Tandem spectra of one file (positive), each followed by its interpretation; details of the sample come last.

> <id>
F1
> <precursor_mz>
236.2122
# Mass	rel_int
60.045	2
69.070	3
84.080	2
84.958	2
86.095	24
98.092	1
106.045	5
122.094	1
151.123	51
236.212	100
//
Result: Ion formula probably C14H26N3+. This spectrum alone may not be enough to confirm it. tR 202 s.
Peaks:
- m/z 69.070 C5H9+ (loss of C9H17N3)
- m/z 86.095 C5H12N+ (loss of C9H14N2)
- m/z 151.123 C9H15N2+ (loss of C5H11N)
- m/z 236.212 precursor

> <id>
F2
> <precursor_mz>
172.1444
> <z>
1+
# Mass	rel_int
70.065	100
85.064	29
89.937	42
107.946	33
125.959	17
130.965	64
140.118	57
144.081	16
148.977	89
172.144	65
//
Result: Ion formula probably C8H18N3O+. Much of the strong signal is not assigned to this ion. tR 208 s.

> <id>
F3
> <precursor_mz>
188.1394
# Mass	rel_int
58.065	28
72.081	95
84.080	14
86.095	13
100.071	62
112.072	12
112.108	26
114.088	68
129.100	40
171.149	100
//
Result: C8H18N3O2+; most likely C8H17N3O2 as [M+H]+. No structure assigned. tR 209 s.

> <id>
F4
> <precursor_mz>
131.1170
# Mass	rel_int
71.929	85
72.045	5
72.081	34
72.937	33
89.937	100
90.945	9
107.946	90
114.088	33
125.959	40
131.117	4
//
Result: Small ions: 72.081 C4H10N+, 72.045 C3H6NO+. No confident formula. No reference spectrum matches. tR 210 s.

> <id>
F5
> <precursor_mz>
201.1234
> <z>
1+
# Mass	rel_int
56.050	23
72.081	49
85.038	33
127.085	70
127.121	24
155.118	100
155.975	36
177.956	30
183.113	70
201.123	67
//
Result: Ion formula probably C9H17N2O3+. This spectrum alone may not be enough to confirm it. tR 211 s.
Peaks:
- m/z 56.050 C3H6N+ (loss of C6H11NO3)
- m/z 72.081 C4H10N+ (loss of C5H7NO3)
- m/z 85.038 C3H5N2O+ (loss of C6H12O2)
- m/z 155.118 C8H15N2O+ (loss of CH2O2)
- m/z 183.113 C9H15N2O2+ (loss of H2O)
- m/z 201.123 precursor
Structure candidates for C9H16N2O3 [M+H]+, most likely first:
- 3-[(1R)-1-hydroxyethyl]-6-propan-2-ylpiperazine-2,5-dione, CC(C)C1NC(=O)C(C(C)O)NC1=O, p=29%
- other, p=71%

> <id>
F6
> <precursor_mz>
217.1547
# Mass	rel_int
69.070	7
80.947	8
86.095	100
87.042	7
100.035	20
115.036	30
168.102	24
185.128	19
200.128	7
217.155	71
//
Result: Ion formula probably C10H21N2O3+. This spectrum alone may not be enough to confirm it. tR 212 s.
Peaks:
- m/z 69.070 C5H9+ (loss of C5H12N2O3)
- m/z 86.095 C5H12N+ (loss of C5H9NO3)
- m/z 168.102 C9H14NO2+ (loss of CH7NO)
- m/z 185.128 C9H17N2O2+ (loss of CH4O)
- m/z 200.128 C10H18NO3+ (loss of NH3)
- m/z 217.155 precursor
Structure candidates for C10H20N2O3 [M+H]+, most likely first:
- CCCCCC(=O)NC(CCN)C(=O)O (in silico), p=15%
- other, p=85%

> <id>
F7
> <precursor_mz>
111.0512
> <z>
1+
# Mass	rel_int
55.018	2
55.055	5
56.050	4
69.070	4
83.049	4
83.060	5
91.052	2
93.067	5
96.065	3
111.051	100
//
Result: No confident formula. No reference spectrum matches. tR 213 s.

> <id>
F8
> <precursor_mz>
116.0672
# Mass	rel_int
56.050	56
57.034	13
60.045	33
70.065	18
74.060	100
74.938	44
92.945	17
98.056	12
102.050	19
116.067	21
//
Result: Losses from the precursor: H2O to 98.056. No confident formula. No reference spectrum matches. tR 215 s.

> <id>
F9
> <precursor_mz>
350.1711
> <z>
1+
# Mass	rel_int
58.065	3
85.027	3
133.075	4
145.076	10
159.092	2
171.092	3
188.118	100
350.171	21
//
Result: C17H24N3O5+; most likely C17H23N3O5 as [M+H]+. No structure assigned. tR 216 s.
Peaks:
- m/z 145.076 C9H9N2+
- m/z 188.118 C11H14N3+ (loss of C6H10O5)
- m/z 350.171 precursor

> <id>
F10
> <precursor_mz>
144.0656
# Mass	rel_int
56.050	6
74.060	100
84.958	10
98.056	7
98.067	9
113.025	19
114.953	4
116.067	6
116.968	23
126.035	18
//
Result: C6H10NO3+; most likely C6H9NO3 as [M+H]+. No structure assigned. Class: Carboxylic acids and derivatives. tR 216 s.
Peaks:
- m/z 56.050 C3H6N+ (loss of C3H4O3)
- m/z 74.060 C3H8NO+ (loss of C3H2O2)

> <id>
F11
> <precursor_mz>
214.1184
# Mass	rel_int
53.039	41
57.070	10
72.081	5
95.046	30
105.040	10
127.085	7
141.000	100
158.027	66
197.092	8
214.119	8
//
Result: Ion formula probably C9H16N3O3+. This scan alone may not settle the call. Much of the strong signal is not assigned to this ion. tR 218 s.

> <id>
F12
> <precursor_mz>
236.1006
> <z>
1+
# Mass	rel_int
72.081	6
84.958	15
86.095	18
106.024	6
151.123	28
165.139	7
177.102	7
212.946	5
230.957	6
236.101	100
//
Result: C9H15N3NaO3+; most likely C9H15N3O3 as [M+Na]+. No structure assigned. This ion alone may not settle the call. tR 220 s.
Peaks:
- m/z 72.081 C4H10N+ (loss of C5H5N2NaO3)
- m/z 86.095 C5H12N+ (loss of C4H3N2NaO3)
- m/z 236.101 precursor

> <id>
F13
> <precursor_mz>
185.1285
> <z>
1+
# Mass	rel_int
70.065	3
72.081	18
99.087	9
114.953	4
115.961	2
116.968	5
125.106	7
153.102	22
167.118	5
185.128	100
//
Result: Ion formula probably C9H17N2O2+. tR 222 s.
Peaks:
- m/z 70.065 C4H8N+ (loss of C5H9NO2)
- m/z 72.081 C4H10N+ (loss of C5H7NO2)
- m/z 153.102 C8H13N2O+ (loss of CH4O)
- m/z 167.118 C9H15N2O+ (loss of H2O)
- m/z 185.128 precursor

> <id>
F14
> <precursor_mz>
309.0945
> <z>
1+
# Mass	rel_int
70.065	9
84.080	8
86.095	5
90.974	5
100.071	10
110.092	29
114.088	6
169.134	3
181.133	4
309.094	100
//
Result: Small ions: 70.065 C4H8N+. Commonly read as 70.065 (proline immonium), though other structures fit. No confident formula. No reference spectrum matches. tR 231 s.

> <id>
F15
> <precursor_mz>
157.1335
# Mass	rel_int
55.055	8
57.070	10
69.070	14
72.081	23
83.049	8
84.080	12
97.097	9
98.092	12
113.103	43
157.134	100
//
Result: Ion formula probably C8H17N2O+. This spectrum alone may not be enough to confirm it. tR 232 s.

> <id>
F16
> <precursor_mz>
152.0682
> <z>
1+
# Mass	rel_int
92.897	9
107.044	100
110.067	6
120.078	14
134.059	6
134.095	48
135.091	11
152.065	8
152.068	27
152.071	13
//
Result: Ion formula probably C6H11NNaO2+. This ion alone may not settle the call. Much of the strong signal is not assigned to this ion. tR 234 s.

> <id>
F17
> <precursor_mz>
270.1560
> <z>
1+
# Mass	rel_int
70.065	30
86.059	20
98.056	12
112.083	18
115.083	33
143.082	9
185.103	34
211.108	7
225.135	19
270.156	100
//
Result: C11H20N5O3+; most likely C11H19N5O3 as [M+H]+. No structure assigned. Class: Carboxylic acids and derivatives. tR 235 s.
Peaks:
- m/z 70.065 C4H8N+
- m/z 143.082 C6H11N2O2+ (loss of C5H9N3O)
- m/z 185.103 C7H13N4O2+ (loss of C4H7NO)
- m/z 211.108 C10H15N2O3+ (loss of CH5N3)
- m/z 225.135 C10H17N4O2+ (loss of CH3NO)
- m/z 270.156 precursor

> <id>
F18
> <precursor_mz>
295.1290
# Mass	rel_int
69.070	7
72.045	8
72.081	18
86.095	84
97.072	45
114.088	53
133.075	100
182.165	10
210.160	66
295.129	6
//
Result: Losses from the precursor: C6H10O5 to 133.075. Small ions: 72.081 C4H10N+, 72.045 C3H6NO+, 69.070 C5H9+. No confident formula. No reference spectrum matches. tR 236 s.

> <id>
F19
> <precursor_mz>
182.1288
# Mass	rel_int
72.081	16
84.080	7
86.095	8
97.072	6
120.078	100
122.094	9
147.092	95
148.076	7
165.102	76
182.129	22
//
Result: C9H16N3O+; most likely C9H15N3O as [M+H]+. No structure assigned. tR 238 s.
Peaks:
- m/z 72.081 C4H10N+ (loss of C5H6N2O)
- m/z 84.080 C5H10N+ (loss of C4H6N2O)
- m/z 86.095 C5H12N+ (loss of C4H4N2O)
- m/z 147.092 C9H11N2+ (loss of H2O + NH3)
- m/z 165.102 C9H13N2O+ (loss of NH3)
- m/z 182.129 precursor

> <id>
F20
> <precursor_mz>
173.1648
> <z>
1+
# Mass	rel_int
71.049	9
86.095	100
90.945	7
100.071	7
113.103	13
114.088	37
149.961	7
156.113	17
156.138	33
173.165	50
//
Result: C9H21N2O+; most likely C9H20N2O as [M+H]+. No structure assigned. This scan alone may not settle the call. tR 239 s.
Peaks:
- m/z 71.049 C4H7O+ (loss of C5H14N2)
- m/z 86.095 C5H12N+ (loss of C4H9NO)
- m/z 156.138 C9H18NO+ (loss of NH3)
- m/z 173.165 precursor

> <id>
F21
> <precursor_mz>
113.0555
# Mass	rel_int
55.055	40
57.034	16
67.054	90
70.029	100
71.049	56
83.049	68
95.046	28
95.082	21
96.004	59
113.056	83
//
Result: Losses from the precursor: H2O to 95.046. No confident formula. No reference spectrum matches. tR 240 s.

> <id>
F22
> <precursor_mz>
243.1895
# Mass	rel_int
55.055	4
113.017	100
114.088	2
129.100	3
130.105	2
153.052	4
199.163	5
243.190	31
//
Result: Candidate ion formulas, none certain: C13H27N2S+, score 0.16. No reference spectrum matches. tR 243 s.

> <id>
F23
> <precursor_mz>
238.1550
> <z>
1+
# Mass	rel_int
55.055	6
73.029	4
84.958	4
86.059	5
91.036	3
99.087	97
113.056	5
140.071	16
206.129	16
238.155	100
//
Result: Ion formula C12H20N3O2+; adduct and structure open. This ion alone may not settle the call. tR 243 s.

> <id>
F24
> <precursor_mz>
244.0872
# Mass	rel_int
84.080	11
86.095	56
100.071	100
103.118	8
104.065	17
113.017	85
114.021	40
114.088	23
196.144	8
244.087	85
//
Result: No confident formula. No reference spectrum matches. tR 244 s.

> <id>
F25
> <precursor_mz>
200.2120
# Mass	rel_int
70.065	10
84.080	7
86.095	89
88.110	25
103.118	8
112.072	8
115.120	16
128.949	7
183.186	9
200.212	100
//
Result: Small ions: 70.065 C4H8N+. No confident formula. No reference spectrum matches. tR 250 s.

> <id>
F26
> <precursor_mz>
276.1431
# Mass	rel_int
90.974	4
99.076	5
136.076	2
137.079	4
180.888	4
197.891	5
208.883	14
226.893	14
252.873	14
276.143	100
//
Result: Ion formula C11H19N5NaO2+; adduct and structure open. This ion alone may not settle the call. tR 251 s.

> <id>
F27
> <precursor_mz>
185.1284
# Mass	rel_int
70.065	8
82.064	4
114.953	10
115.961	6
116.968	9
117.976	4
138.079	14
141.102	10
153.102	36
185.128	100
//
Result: Ion formula probably C9H17N2O2+. tR 253 s.
Peaks:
- m/z 70.065 C4H8N+ (loss of C5H9NO2)
- m/z 82.064 C5H8N+ (loss of C4H9NO2)
- m/z 138.079 C7H10N2O+•
- m/z 141.102 C7H13N2O+ (loss of C2H4O)
- m/z 153.102 C8H13N2O+ (loss of CH4O)
- m/z 185.128 precursor

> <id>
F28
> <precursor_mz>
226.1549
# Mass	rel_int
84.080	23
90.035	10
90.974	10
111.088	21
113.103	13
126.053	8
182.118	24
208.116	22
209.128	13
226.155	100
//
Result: Ion formula probably C11H20N3O2+. tR 261 s.

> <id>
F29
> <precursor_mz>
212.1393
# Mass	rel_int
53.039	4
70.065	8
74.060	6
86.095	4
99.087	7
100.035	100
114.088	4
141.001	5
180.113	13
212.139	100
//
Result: Ion formula probably C10H18N3O2+. tR 269 s.

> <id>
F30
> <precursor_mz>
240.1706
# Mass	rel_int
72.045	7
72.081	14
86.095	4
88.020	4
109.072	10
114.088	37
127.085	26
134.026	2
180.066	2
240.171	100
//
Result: Ion formula C12H22N3O2+; adduct and structure open. This ion alone may not settle the call. tR 269 s.

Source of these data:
Organism: Caenorhabditis elegans
Mass spectrometer: Q Exactive HF
Study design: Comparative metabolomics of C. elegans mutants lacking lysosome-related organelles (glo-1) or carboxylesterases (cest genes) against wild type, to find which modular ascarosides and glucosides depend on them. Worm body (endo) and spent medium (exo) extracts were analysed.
Method: positive ion mode
Material: spent medium (exo-metabolome)
Genotype: cest-33 mutant
Data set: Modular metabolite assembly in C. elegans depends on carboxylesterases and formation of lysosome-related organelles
